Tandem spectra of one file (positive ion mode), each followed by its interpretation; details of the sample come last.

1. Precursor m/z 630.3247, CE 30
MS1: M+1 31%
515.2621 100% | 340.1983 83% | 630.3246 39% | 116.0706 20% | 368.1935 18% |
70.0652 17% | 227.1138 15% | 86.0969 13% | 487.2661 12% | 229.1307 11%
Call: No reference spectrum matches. No formula scored well. Fragments with one fitting formula: 116.0706 C5H10NO2+, 86.0969 C5H12N+, 70.0652 C4H8N+. Commonly read as 70.0652 (proline immonium), though other structures fit. tR 9.9 min.

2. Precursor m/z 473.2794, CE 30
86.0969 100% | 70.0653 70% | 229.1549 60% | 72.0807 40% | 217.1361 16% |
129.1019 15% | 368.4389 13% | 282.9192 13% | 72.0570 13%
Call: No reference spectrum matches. Tentative formulas, best first: C30H37N2O3+ 0.28. Fragments with one fitting formula: 129.1019 C6H13N2O+, 86.0969 C5H12N+, 72.0807 C4H10N+, 70.0653 C4H8N+. Commonly read as 86.0969 (leucine or isoleucine immonium), 70.0653 (proline immonium), though other structures fit. tR 9.9 min.

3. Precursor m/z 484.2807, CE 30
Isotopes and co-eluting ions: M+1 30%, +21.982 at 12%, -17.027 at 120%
206.1176 100% "C12H16NO2+" | 318.2177 98% "C18H28N3O2+ (C9H10O3 lost)" | 484.2809 51% "C27H38N3O5+ precursor" | 336.2281 29% "C18H30N3O3+ (C9H8O2 lost)" | 277.1912 22% "C16H25N2O2+" |
319.2017 10% "C18H27N2O3+ (C9H11NO2 lost)" | 107.0492 9% "C7H7O+" | 114.0913 7% "C6H12NO+" | 205.1336 7% "C12H17N2O+" | 171.1492 6% "C9H19N2O+"
Call: Tentatively CC(=O)NCCCCN(CCCNC(=O)CCc1ccc(O)cc1)C(=O)CCc1ccc(O)cc1 (C27H37N3O5, [M+H]+). Class: Phenols. Confidence 0.66. tR 9.9 min.
Possible structures for C27H37N3O5 [M+H]+ (probability): CC(=O)NCCCCN(CCCNC(=O)CCc1ccc(O)cc1)C(=O)CCc1ccc(O)cc1 66%; none of these 34%

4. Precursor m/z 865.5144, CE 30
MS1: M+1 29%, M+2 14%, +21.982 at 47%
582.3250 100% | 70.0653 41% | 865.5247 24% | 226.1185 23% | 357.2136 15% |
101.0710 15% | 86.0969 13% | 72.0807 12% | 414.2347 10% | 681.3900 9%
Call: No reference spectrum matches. No formula scored well. Fragments with one fitting formula: 101.0710 C4H9N2O+, 86.0969 C5H12N+, 72.0807 C4H10N+, 70.0653 C4H8N+. Commonly read as 70.0653 (proline immonium), though other structures fit. tR 9.9 min.

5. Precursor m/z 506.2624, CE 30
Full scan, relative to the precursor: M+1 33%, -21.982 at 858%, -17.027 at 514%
506.2644 100% "C27H37N3NaO5+ precursor" | 331.0832 25% | 86.0970 21% "C5H12N+" | 72.0807 15% "C4H10N+" | 70.0652 9% "C4H8N+" |
120.0807 7% "C8H10N+" | 84.0813 6% "C5H10N+" | 129.1022 6% "C6H13N2O+" | 403.7738 5% | 110.0711 4% "C5H8N3+"
Call: The ion is C27H37N3NaO5+. This ion alone may not settle the call. Confidence 0.92. tR 9.9 min.

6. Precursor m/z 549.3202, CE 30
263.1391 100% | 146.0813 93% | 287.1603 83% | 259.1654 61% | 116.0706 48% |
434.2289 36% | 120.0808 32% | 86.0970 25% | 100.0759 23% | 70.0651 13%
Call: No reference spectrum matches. Tentative formulas, best first: C26H49N2O8S+ 0.44. Fragments with one fitting formula: 146.0813 C6H12NO3+, 120.0808 C8H10N+, 116.0706 C5H10NO2+, 100.0759 C5H10NO+, 86.0970 C5H12N+, 70.0651 C4H8N+. Commonly read as 120.0808 (phenylalanine immonium), 86.0970 (leucine or isoleucine immonium), though other structures fit. tR 10.0 min.

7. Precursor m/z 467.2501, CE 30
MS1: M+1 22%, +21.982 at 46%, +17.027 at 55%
297.1447 100% "C14H21N2O5+ (C8H14N2O2 lost)" | 148.1122 71% "C10H14N+" | 279.1342 28% "C14H19N2O4+ (C8H16N2O3 lost)" | 192.1020 26% "C11H14NO2+" | 467.2493 24% "C22H35N4O7+ precursor" |
261.1236 18% "C14H17N2O3+" | 235.1451 12% "C13H19N2O2+" | 253.1550 12% "C13H21N2O3+" | 86.0969 10% "C5H12N+" | 70.0653 4%
Call: Ion formula probably C22H35N4O7+. Class: Carboxylic acids and derivatives. A better scan would help confirm this. Confidence 0.73. tR 10.0 min.

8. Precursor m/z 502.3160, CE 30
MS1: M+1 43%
502.3170 100% "C29H44NO6+ precursor" | 86.0968 4% "C5H12N+" | 458.3271 2% "C28H44NO4+ (CO2 lost)" | 484.3053 2% "C29H42NO5+ (H2O lost)" | 70.0652 2% "C4H8N+" |
84.0448 1% "C4H6NO+" | 84.0813 1% "C5H10N+" | 72.0809 1% "C4H10N+" | 147.1180 1% | 121.1017 1% "C9H13+"
Call: Ion formula probably C29H44NO6+. A better scan would help confirm this. Confidence 0.81. tR 10.0 min.

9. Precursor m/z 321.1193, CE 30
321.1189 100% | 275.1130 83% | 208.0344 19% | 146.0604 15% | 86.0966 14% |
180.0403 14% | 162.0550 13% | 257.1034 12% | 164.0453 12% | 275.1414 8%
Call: Ion C14H17N4O5+, likely [M+H]+ of C14H16N4O5; structure open. tR 10.0 min.

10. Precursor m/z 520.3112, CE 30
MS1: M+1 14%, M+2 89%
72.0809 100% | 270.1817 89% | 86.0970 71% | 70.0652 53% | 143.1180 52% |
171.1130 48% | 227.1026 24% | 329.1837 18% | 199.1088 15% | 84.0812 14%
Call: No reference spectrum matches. No formula scored well. Fragments with one fitting formula: 171.1130 C8H15N2O2+, 143.1180 C7H15N2O+, 86.0970 C5H12N+, 84.0812 C5H10N+, 72.0809 C4H10N+, 70.0652 C4H8N+. Commonly read as 86.0970 (leucine or isoleucine immonium), 70.0652 (proline immonium), though other structures fit. tR 10.0 min.

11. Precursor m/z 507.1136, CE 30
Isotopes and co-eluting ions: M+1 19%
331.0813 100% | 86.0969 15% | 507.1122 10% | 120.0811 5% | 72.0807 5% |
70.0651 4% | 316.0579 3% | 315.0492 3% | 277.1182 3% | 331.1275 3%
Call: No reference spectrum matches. No formula scored well. Losses from the precursor: C6H8O6 to 331.0813. Fragments with one fitting formula: 120.0811 C8H10N+, 86.0969 C5H12N+, 72.0807 C4H10N+. tR 10.0 min.

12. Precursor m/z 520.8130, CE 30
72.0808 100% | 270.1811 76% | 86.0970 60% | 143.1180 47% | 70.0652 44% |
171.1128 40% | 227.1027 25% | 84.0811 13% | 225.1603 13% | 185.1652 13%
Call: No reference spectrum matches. No formula scored well. Fragments with one fitting formula: 171.1128 C8H15N2O2+, 143.1180 C7H15N2O+, 86.0970 C5H12N+, 84.0811 C5H10N+, 72.0808 C4H10N+, 70.0652 C4H8N+. Commonly read as 86.0970 (leucine or isoleucine immonium), 70.0652 (proline immonium), though other structures fit. The spectrum may be mixed. tR 10.0 min.

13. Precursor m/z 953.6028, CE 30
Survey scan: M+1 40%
953.6090 100% "C45H81N10O12+ precursor" | 284.1240 28% "C12H18N3O5+" | 86.0968 20% "C5H12N+" | 70.0652 17% "C4H8N+" | 614.3525 11% |
155.0816 10% "C7H11N2O2+" | 199.1812 9% "C11H23N2O+" | 129.1030 7% "C6H13N2O+" | 397.2088 7% | 227.1767 6%
Call: Ion C45H81N10O12+, likely [M+H]+ of C45H80N10O12; structure open. Confidence 0.87. tR 10.0 min.

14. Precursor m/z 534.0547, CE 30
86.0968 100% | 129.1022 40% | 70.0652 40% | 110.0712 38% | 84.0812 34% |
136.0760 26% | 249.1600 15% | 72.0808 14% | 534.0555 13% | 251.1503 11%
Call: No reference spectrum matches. No formula scored well. Fragments with one fitting formula: 136.0760 C8H10NO+, 129.1022 C6H13N2O+, 110.0712 C5H8N3+, 86.0968 C5H12N+, 84.0812 C5H10N+, 72.0808 C4H10N+, 70.0652 C4H8N+. Commonly read as 136.0760 (tyrosine immonium), 110.0712 (histidine immonium), 86.0968 (leucine or isoleucine immonium), though other structures fit. The spectrum may be mixed. tR 10.0 min.

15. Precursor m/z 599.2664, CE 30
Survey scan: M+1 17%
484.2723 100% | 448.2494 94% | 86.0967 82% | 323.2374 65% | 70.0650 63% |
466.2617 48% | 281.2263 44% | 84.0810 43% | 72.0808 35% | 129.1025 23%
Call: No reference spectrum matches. Tentative formulas, best first: C32H38F3N4O2S+ 0.13. Fragments with one fitting formula: 129.1025 C6H13N2O+, 86.0967 C5H12N+, 84.0810 C5H10N+, 72.0808 C4H10N+, 70.0650 C4H8N+. Commonly read as 86.0967 (leucine or isoleucine immonium), 84.0810 (lysine or pipecolate immonium), 70.0650 (proline immonium), though other structures fit. tR 10.0 min.

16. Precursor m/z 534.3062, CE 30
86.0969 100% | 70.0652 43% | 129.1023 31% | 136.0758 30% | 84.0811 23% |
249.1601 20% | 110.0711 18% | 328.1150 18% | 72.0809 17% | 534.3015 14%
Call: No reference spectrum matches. No formula scored well. Fragments with one fitting formula: 136.0758 C8H10NO+, 129.1023 C6H13N2O+, 110.0711 C5H8N3+, 86.0969 C5H12N+, 84.0811 C5H10N+, 72.0809 C4H10N+, 70.0652 C4H8N+. Commonly read as 136.0758 (tyrosine immonium), 110.0711 (histidine immonium), 86.0969 (leucine or isoleucine immonium), though other structures fit. The spectrum may be mixed. tR 10.0 min.

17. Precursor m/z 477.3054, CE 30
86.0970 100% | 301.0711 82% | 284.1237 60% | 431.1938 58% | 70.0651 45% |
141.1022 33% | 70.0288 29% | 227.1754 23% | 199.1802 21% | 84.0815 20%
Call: Reads as multiply charged ion. This ion alone may not settle the call. Confidence 0.90. The spectrum may be mixed. tR 10.0 min.

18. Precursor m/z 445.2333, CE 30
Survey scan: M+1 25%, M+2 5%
445.2334 100% "C24H33N2O6+ precursor" | 250.1438 99% "C14H20NO3+ (C10H13NO3 lost)" | 267.1704 84% "C14H23N2O3+ (C10H10O3 lost)" | 72.0808 60% "C4H10N+" | 137.0598 42% "C8H9O2+" |
179.0702 16% "C10H11O3+" | 86.0968 16% "C5H12N+" | 249.1595 6% "C14H21N2O2+ (C10H12O4 lost)" | 70.0651 4% "C4H8N+" | 84.0812 3%
Call: Tentatively JBIR-94, COc1cc(CCC(=O)NCCCCNC(=O)CCc2ccc(O)c(OC)c2)ccc1O (C24H32N2O6, [M+H]+). Class: Phenols. Confidence 0.69. tR 10.1 min.
Possible structures for C24H32N2O6 [M+H]+ (probability): JBIR-94, COc1cc(CCC(=O)NCCCCNC(=O)CCc2ccc(O)c(OC)c2)ccc1O 69%; none of these 31%

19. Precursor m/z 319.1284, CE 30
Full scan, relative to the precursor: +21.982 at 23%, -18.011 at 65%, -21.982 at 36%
255.1121 100% "C15H15N2O2+ (CH2O2 + H2O lost)" | 301.1178 96% "C16H17N2O4+ (H2O lost)" | 302.1036 89% "C16H16NO5+ (NH3 lost)" | 86.0970 88% "C5H12N+" | 256.0967 41% "C15H14NO3+ (CH5NO2 lost)" |
283.1082 26% "C16H15N2O3+ (2 H2O lost)" | 120.0812 25% "C8H10N+ (C8H9NO5 lost)" | 110.0712 24% | 72.0806 23% "C4H10N+" | 84.0813 22% "C5H10N+"
Call: Ion formula probably C16H19N2O5+. Confidence 0.78. tR 10.1 min.

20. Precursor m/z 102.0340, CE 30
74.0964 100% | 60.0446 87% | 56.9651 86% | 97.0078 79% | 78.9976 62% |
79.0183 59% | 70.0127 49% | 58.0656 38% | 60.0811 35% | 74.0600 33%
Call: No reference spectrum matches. No formula scored well. The spectrum may be mixed. tR 10.1 min.

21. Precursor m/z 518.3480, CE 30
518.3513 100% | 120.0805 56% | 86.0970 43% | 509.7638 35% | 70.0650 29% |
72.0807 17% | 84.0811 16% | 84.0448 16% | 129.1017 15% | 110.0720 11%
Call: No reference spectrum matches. No formula scored well. Fragments with one fitting formula: 120.0805 C8H10N+, 86.0970 C5H12N+, 84.0811 C5H10N+, 84.0448 C4H6NO+, 72.0807 C4H10N+, 70.0650 C4H8N+. Commonly read as 120.0805 (phenylalanine immonium), 86.0970 (leucine or isoleucine immonium), 84.0811 (lysine or pipecolate immonium), though other structures fit. The spectrum may be mixed. tR 10.1 min.

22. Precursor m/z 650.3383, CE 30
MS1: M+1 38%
100.0760 100% "C5H10NO+" | 388.2077 98% "C17H30N3O7+" | 247.1292 93% "C10H19N2O5+" | 360.2130 90% "C16H30N3O6+" | 535.2790 69% |
263.1394 55% "C14H19N2O3+" | 70.0652 54% "C4H8N+" | 86.0968 53% "C5H12N+" | 72.0808 36% "C4H10N+" | 229.1183 34% "C10H17N2O4+"
Call: Ion C31H48N5O10+, likely [M+H]+ of C31H47N5O10; structure open. Confidence 0.73. tR 10.1 min.

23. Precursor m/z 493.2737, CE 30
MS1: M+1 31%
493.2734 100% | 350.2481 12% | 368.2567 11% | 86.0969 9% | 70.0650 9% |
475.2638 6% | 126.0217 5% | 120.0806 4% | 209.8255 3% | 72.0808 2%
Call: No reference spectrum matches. Tentative formulas, best first: C26H41N2O5S+ 0.66. If C26H41N2O5S+: assigned ions: 475.2638 C26H39N2O4S+, 350.2481 C24H32NO+, 126.0217 C2H8NO3S+, 120.0806 C8H10N+, 86.0969 C5H12N+, 72.0808 C4H10N+, 70.0650 C4H8N+. Losses from the precursor: H2O to 475.2638. tR 10.1 min.

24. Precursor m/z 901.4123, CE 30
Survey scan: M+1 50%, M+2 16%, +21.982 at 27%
318.1661 100% "C13H24N3O6+" | 70.0652 57% "C4H8N+" | 251.1215 54% | 566.2435 45% | 120.0808 40% "C8H10N+" |
584.2540 31% | 206.1001 28% | 495.2053 23% | 199.1079 22% | 465.2356 22%
Call: Ion formula probably C42H61N8O12S+. Confidence 0.69. tR 10.1 min.
Possible structures for C42H60N8O12S [M+H]+ (probability): CSCCC(N)C(=O)NC(Cc1ccccc1)C(=O)NC(C)C(=O)NC(CO)C(=O)NC(Cc1ccccc1)C(=O)N1CCCC1C(=O)NC(C(=O)NC(C(=O)O)C(C)O)C(C)O (in silico) 12%; none of these 88%

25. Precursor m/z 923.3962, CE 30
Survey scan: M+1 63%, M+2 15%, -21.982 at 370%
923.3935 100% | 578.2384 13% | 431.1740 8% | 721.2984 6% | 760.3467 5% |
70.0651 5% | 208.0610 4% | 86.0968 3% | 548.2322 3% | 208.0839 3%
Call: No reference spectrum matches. No formula scored well. Fragments with one fitting formula: 86.0968 C5H12N+, 70.0651 C4H8N+. Commonly read as 86.0968 (leucine or isoleucine immonium), 70.0651 (proline immonium), though other structures fit. tR 10.1 min.

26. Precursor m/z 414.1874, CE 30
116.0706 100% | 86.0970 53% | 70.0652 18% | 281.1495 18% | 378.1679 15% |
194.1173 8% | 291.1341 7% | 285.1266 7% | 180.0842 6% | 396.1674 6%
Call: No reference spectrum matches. Tentative formulas, best first: C18H28N3O8+ 0.40. Fragments with one fitting formula: 116.0706 C5H10NO2+, 86.0970 C5H12N+, 70.0652 C4H8N+. Commonly read as 86.0970 (leucine or isoleucine immonium), 70.0652 (proline immonium), though other structures fit. The spectrum may be mixed. tR 10.1 min.

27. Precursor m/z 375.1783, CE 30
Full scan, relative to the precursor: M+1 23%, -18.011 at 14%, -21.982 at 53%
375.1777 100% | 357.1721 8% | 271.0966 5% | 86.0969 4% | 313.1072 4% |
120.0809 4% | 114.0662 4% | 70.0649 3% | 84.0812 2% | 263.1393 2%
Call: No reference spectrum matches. No formula scored well. Fragments with one fitting formula: 120.0809 C8H10N+, 114.0662 C4H8N3O+, 86.0969 C5H12N+, 84.0812 C5H10N+, 70.0649 C4H8N+. Commonly read as 120.0809 (phenylalanine immonium), 86.0969 (leucine or isoleucine immonium), 84.0812 (lysine or pipecolate immonium), though other structures fit. tR 10.2 min.

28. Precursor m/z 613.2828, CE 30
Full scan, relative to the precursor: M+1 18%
86.0969 100% "C5H12N+" | 480.2777 95% | 462.2693 84% "C22H40NO9+ (C4H9NOS2 lost)" | 120.0810 61% "C8H10N+" | 126.0222 48% "C2H8NO3S+" |
70.0652 41% "C4H8N+" | 72.0808 36% "C4H10N+" | 337.2517 28% "C16H37N2O3S+" | 104.0526 25% "C4H10NS+" | 110.0709 22%
Call: Ion C26H49N2O10S2+, likely [M+NH4]+ of C26H45NO10S2; structure open. Class: Steroids and steroid derivatives. Confidence 0.84. tR 10.2 min.
Possible structures for C26H45NO10S2 [M+NH4]+ (probability): 3-Sulfocholyltaurine, CC(CCC(=O)NCCS(=O)(=O)O)C1CCC2C3C(O)CC4CC(OS(=O)(=O)O)CCC4(C)C3CC(O)C12C 4%; CC(CCC(=O)NCCS(=O)(=O)O)C1CCC2C3C(OS(=O)(=O)O)C(O)C4CC(O)CCC4(C)C3CCC12C 4%; CC(CCC(=O)NCCS(=O)(=O)O)C1CCC2C3C(OS(=O)(=O)O)CC4CC(O)CCC4(C)C3CC(O)C12C 4%; none of these 88%

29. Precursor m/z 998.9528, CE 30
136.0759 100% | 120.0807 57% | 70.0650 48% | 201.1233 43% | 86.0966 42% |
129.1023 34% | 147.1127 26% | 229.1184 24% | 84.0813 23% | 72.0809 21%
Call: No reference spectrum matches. No formula scored well. Fragments with one fitting formula: 147.1127 C6H15N2O2+, 136.0759 C8H10NO+, 129.1023 C6H13N2O+, 120.0807 C8H10N+, 86.0966 C5H12N+, 84.0813 C5H10N+, 72.0809 C4H10N+, 70.0650 C4H8N+. Commonly read as 136.0759 (tyrosine immonium), 120.0807 (phenylalanine immonium), 86.0966 (leucine or isoleucine immonium), though other structures fit. The spectrum may be mixed. tR 10.2 min.

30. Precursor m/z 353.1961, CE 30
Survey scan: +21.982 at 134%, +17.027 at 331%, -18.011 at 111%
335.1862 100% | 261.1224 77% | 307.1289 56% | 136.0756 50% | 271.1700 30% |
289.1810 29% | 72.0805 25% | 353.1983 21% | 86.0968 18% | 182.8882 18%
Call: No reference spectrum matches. No formula scored well. Losses from the precursor: H2O to 335.1862, CH2O2 + H2O to 289.1810. Fragments with one fitting formula: 136.0756 C8H10NO+, 86.0968 C5H12N+, 72.0805 C4H10N+. Commonly read as 136.0756 (tyrosine immonium), 86.0968 (leucine or isoleucine immonium), though other structures fit. tR 10.2 min.

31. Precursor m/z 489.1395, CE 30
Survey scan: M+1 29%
285.0758 100% "C16H13O5+"
Call: Ion formula probably C24H25O11+. Confidence 0.90. tR 10.2 min.
Possible structures for C24H24O11 [M+H]+ (probability): Acetylglycitin, COc1cc2c(=O)c(-c3ccc(O)cc3)coc2cc1OC1OC(COC(C)=O)C(O)C(O)C1O 8%; COc1ccc(-c2cc(=O)c3c(O)cc(OC4OC(COC(C)=O)C(O)C(O)C4O)cc3o2)cc1 4%; COc1ccc(-c2cc(=O)c3c(O)cc(OC4OC(CO)C(O)C(O)C4OC(C)=O)cc3o2)cc1 4%; none of these 84%

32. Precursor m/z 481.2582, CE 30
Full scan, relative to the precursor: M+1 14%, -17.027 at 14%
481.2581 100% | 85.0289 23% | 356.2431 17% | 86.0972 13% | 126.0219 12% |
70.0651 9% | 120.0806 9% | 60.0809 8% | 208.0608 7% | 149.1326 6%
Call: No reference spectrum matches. No formula scored well. Fragments with one fitting formula: 149.1326 C11H17+, 120.0806 C8H10N+, 85.0289 C4H5O2+, 70.0651 C4H8N+, 60.0809 C3H10N+. Commonly read as 120.0806 (phenylalanine immonium), 85.0289 (the acylcarnitine marker), 70.0651 (proline immonium), though other structures fit. tR 10.2 min.

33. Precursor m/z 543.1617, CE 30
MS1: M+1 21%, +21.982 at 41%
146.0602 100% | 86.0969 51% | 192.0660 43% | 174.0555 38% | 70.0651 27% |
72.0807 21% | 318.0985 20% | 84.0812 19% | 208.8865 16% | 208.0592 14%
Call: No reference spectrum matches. Tentative formulas, best first: C26H27N2O11+ 0.22; C27H31N2O6S2+ 0.09. Fragments with one fitting formula: 86.0969 C5H12N+, 84.0812 C5H10N+, 72.0807 C4H10N+, 70.0651 C4H8N+. Commonly read as 86.0969 (leucine or isoleucine immonium), 84.0812 (lysine or pipecolate immonium), 70.0651 (proline immonium), though other structures fit. tR 10.2 min.

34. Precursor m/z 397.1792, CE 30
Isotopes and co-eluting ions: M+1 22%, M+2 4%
234.1490 100% "C14H20NO2+ (C5H9NO3S lost)" | 216.1385 7% "C14H18NO+ (C5H11NO4S lost)" | 176.1072 7% "C11H14NO+" | 192.1385 7% "C12H18NO+" | 148.0758 4%
Call: Ion C19H29N2O5S+, likely [M+H]+ of C19H28N2O5S; structure open. Class: Carboxylic acids and derivatives. Confidence 0.70. tR 10.2 min.

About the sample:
MS platform: Thermo Q Exactive Orbitrap
Sample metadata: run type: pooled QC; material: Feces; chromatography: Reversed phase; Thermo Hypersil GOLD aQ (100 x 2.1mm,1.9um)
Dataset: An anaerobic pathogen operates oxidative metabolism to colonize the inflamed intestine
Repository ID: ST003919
